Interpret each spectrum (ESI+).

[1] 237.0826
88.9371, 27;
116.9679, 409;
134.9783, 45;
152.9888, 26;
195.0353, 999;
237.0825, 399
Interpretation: Probably not a sample metabolite as such: calcium adduct ion, CaC8H21O3S+. It comes off at 833 s.

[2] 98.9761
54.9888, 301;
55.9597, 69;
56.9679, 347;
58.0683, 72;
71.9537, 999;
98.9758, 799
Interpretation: Likely inorganic or metal-containing ion. It comes off at 831 s.

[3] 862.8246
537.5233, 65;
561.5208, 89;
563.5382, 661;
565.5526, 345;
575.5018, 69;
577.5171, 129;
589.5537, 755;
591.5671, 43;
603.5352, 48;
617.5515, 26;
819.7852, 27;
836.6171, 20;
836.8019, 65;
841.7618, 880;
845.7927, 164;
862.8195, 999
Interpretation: Composition C55H108NO5+; not identified further. Class: Glycerolipids. It comes off at 656 s.
Assigned peaks: m/z 537.5233 C35H69O3+ | m/z 561.5208 C37H69O3+ | m/z 563.5382 C37H71O3+ | m/z 565.5526 C37H73O3+ | m/z 577.5171 C37H69O4+ | m/z 589.5537 C39H73O3+ | m/z 591.5671 C39H75O3+ | m/z 836.8019 C53H106NO5+ loss of C2H2 | m/z 845.7927 C55H105O5+ loss of NH3 | m/z 862.8195 precursor

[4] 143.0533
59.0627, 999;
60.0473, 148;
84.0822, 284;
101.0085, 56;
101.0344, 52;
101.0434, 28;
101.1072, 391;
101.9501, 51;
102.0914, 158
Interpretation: No annotation. It comes off at 812 s.

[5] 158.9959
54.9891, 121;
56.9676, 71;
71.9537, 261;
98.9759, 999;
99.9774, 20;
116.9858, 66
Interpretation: Likely inorganic or metal-containing ion. It comes off at 803 s.

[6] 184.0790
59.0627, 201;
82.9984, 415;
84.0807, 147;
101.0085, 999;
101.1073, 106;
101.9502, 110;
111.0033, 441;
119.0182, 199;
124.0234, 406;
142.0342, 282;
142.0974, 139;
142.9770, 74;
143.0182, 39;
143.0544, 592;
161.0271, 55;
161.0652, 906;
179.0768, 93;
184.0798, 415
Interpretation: By mass alone: 84.0807 C5H10N+. It comes off at 822 s.

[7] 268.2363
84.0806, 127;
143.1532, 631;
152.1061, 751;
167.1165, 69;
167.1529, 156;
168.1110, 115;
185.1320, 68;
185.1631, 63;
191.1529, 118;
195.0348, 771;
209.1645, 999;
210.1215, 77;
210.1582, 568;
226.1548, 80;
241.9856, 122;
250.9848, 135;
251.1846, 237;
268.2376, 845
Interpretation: By mass alone: 143.1532 C8H19N2+, 84.0806 C5H10N+. It comes off at 818 s.

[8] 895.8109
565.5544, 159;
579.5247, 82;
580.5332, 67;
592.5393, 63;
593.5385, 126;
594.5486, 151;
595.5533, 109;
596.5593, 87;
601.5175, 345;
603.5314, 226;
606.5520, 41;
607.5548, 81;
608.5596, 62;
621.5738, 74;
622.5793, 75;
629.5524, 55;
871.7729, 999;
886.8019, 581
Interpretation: Ion formula probably C59H107O5+. It comes off at 653 s.

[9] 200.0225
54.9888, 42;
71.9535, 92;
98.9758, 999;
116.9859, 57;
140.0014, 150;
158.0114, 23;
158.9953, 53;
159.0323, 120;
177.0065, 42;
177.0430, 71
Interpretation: Probably not a sample metabolite as such: calcium adduct ion, CaC6H10NO4+. It comes off at 805 s.

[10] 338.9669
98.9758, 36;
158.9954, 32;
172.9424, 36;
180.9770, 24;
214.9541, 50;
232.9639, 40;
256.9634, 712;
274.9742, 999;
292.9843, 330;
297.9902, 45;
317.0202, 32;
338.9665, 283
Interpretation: Likely inorganic or metal-containing ion. It comes off at 838 s.

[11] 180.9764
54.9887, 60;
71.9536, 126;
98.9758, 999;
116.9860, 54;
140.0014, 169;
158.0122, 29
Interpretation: Likely inorganic or metal-containing ion. It comes off at 829 s.

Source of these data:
Source: Rattus norvegicus
Preparation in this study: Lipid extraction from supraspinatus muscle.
Setting: right shoulder
Time: 60 days after surgery
Health: rotator cuff tear
Material: supraspinatus muscle
Project: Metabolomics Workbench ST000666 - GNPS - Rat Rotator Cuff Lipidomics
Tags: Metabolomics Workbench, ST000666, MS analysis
